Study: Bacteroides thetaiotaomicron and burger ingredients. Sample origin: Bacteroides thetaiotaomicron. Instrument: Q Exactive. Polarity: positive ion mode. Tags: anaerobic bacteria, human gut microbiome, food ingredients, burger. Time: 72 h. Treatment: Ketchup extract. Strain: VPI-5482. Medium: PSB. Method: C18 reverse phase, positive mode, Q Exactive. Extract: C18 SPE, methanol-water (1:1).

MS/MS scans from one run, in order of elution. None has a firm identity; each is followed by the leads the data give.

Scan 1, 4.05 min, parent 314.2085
Masse 56.050, Int. 66 "C3H6N+"
Masse 58.066, Int. 32
Masse 69.070, Int. 45 "C5H9+"
Masse 70.066, Int. 165 "C4H8N+"
Masse 72.081, Int. 97 "C4H10N+"
Masse 86.097, Int. 301 "C5H12N+"
Masse 98.097, Int. 149 "C6H12N+"
Masse 112.112, Int. 232 "C7H14N+"
Masse 141.139, Int. 64 "C8H17N2+"
Masse 155.118, Int. 535 "C8H15N2O+"
Masse 169.134, Int. 268 "C9H17N2O+"
Masse 197.129, Int. 344 "C10H17N2O2+"
Masse 201.124, Int. 1000 "C9H17N2O3+"
Masse 314.208, Int. 105 "C15H28N3O4+ (precursor)"
-> Ion C15H28N3O4+, likely [M+H]+ of C15H27N3O4; structure open. Likely class: Carboxylic acids and derivatives. (p = 0.78)

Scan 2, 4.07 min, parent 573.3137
Masse 70.066, Int. 1000 "C4H8N+"
Masse 72.081, Int. 142 "C4H10N+"
Masse 86.060, Int. 839 "C4H8NO+"
Masse 86.097, Int. 255 "C5H12N+"
Masse 112.087, Int. 237 "C5H10N3+"
Masse 116.071, Int. 94 "C5H10NO2+"
Masse 120.081, Int. 84 "C8H10N+"
Masse 127.087, Int. 157 "C6H11N2O+"
Masse 129.102, Int. 192 "C6H13N2O+"
Masse 132.102, Int. 183 "C6H14NO2+"
Masse 143.082, Int. 466 "C6H11N2O2+"
Masse 155.082, Int. 264 "C7H11N2O2+"
Masse 157.109, Int. 121 "C6H13N4O+"
Masse 169.109, Int. 430 "C7H13N4O+"
Masse 171.077, Int. 509 "C7H11N2O3+"
Masse 197.104, Int. 195 "C8H13N4O2+"
Masse 217.134, Int. 81 "C13H17N2O+"
Masse 247.129, Int. 123 "C10H19N2O5+"
Masse 286.104, Int. 485 "C11H16N3O6+"
Masse 304.114, Int. 76 "C12H14N7O3+"
Masse 417.198, Int. 716 "C18H25N8O4+"
Masse 573.314, Int. 301 "C27H41N8O6+ (precursor)"
-> Tentatively NC(N)=NCCCC(N)C(=O)NCC(=O)N1CCCC1C(=O)NC(Cc1ccccc1)C(=O)N1CCCC1C(=O)O or a related isomer (C27H40N8O6, [M+H]+). (p = 0.51).
Candidates for C27H40N8O6 [M+H]+, with the chance of each: NC(N)=NCCCC(N)C(=O)NCC(=O)N1CCCC1C(=O)NC(Cc1ccccc1)C(=O)N1CCCC1C(=O)O: 42%; other: 58%

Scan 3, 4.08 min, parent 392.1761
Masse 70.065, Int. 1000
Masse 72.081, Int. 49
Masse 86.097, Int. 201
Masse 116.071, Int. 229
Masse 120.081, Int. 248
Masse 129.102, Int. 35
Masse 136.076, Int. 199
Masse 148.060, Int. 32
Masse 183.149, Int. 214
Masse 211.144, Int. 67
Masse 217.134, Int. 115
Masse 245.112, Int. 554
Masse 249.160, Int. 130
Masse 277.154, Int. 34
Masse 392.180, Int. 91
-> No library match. No confident formula. Small ions: 136.076 C8H10NO+, 120.081 C8H10N+, 116.071 C5H10NO2+, 86.097 C5H12N+, 70.065 C4H8N+.

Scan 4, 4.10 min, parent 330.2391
Masse 70.066, Int. 59 "C4H8N+"
Masse 72.081, Int. 566 "C4H10N+"
Masse 86.097, Int. 1000 "C5H12N+"
Masse 106.050, Int. 64 "C3H8NO3+"
Masse 120.066, Int. 46 "C4H10NO3+"
Masse 141.102, Int. 75 "C7H13N2O+"
Masse 144.066, Int. 46 "C6H10NO3+"
Masse 171.149, Int. 151 "C9H19N2O+"
Masse 185.165, Int. 774 "C10H21N2O+"
Masse 197.128, Int. 43 "C10H17N2O2+"
Masse 199.144, Int. 70 "C10H19N2O2+"
Masse 211.108, Int. 76
Masse 213.160, Int. 345 "C11H21N2O2+"
Masse 217.155, Int. 99 "C10H21N2O3+"
Masse 231.171, Int. 33
Masse 312.156, Int. 66
-> Tentatively Val-Val-Ile, CCC(C)C(NC(=O)C(NC(=O)C(N)C(C)C)C(C)C)C(=O)O or a related isomer (C16H31N3O4, [M+H]+). (p = 0.52).
Candidates for C16H31N3O4 [M+H]+, with the chance of each: Val-Val-Ile, CCC(C)C(NC(=O)C(NC(=O)C(N)C(C)C)C(C)C)C(=O)O: 21%; Val-Ile-Val, CCC(C)C(NC(=O)C(N)C(C)C)C(=O)NC(C(=O)O)C(C)C: 13%; other: 66%

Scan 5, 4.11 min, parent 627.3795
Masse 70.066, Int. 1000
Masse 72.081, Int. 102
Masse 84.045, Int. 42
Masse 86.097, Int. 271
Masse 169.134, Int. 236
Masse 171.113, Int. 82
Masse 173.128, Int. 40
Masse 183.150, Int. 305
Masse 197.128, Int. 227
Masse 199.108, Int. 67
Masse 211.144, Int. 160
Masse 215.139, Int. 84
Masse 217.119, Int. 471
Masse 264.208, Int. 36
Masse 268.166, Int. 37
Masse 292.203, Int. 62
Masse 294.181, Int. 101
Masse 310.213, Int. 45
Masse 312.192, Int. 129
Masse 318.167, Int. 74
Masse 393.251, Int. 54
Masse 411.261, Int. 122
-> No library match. Candidate ion formulas, none certain: C31H55N4O7S+ 0.17. Small ions: 171.113 C8H15N2O2+, 169.134 C9H17N2O+, 86.097 C5H12N+, 72.081 C4H10N+, 70.066 C4H8N+.

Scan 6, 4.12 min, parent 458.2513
Masse 70.066, Int. 1000 "C4H8N+"
Masse 71.069, Int. 68
Masse 72.081, Int. 173 "C4H10N+"
Masse 84.045, Int. 104 "C4H6NO+"
Masse 84.081, Int. 72 "C5H10N+"
Masse 86.060, Int. 122 "C4H8NO+"
Masse 86.097, Int. 261 "C5H12N+"
Masse 112.087, Int. 281 "C5H10N3+"
Masse 127.087, Int. 121 "C6H11N2O+"
Masse 129.103, Int. 63 "C6H13N2O+"
Masse 154.098, Int. 61 "C7H12N3O+"
Masse 155.082, Int. 115 "C7H11N2O2+"
Masse 157.109, Int. 137 "C6H13N4O+"
Masse 169.109, Int. 257 "C7H13N4O+"
Masse 197.104, Int. 233 "C8H13N4O2+"
Masse 197.129, Int. 73 "C10H17N2O2+"
Masse 214.130, Int. 67 "C8H16N5O2+"
Masse 217.134, Int. 68 "C13H17N2O+"
Masse 262.127, Int. 78 "C7H16N7O4+"
Masse 413.230, Int. 91 "C21H29N6O3+ loss of CH3NO"
Masse 430.257, Int. 514 "C21H32N7O3+ loss of CO"
Masse 458.251, Int. 438 "C22H32N7O4+ (precursor)"
-> Ion C22H32N7O4+, likely [M+H]+ of C22H31N7O4; structure open. (p = 0.75).
Candidates for C22H31N7O4 [M+H]+, with the chance of each: N=C(N)NCCCC1NC(=O)CNC(=O)C2CCCN2C(=O)C(Cc2ccccc2)NC1=O (in silico): 10%; N=C(N)NCCCC1NC(=O)C(Cc2ccccc2)NC(=O)C2CCCN2C(=O)CNC1=O (in silico): 3%; other: 87%

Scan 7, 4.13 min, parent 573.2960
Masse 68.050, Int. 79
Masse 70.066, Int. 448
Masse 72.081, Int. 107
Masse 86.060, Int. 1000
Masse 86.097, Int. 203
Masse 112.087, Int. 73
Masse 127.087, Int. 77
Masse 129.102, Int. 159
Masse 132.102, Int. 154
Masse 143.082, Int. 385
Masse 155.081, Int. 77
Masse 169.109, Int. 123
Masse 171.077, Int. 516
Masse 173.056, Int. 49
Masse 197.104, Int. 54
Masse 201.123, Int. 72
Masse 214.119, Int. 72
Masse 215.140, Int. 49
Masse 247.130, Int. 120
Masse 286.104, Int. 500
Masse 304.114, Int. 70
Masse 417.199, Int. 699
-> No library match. No confident formula. Small ions: 171.077 C7H11N2O3+, 155.081 C7H11N2O2+, 143.082 C6H11N2O2+, 132.102 C6H14NO2+, 129.102 C6H13N2O+, 127.087 C6H11N2O+, 112.087 C5H10N3+, 86.097 C5H12N+, 86.060 C4H8NO+, 72.081 C4H10N+, 70.066 C4H8N+, 68.050 C4H6N+.

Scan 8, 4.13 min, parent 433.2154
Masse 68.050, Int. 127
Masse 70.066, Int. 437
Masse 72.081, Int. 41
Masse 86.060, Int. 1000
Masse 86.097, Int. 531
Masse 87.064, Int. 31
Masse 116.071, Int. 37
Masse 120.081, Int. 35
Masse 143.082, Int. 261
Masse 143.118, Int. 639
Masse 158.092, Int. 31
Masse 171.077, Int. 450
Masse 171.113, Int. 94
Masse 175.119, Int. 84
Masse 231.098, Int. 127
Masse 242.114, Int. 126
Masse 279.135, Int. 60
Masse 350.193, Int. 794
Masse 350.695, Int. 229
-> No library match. No confident formula. Small ions: 171.077 C7H11N2O3+, 143.118 C7H15N2O+, 143.082 C6H11N2O2+, 86.097 C5H12N+, 86.060 C4H8NO+, 70.066 C4H8N+, 68.050 C4H6N+.
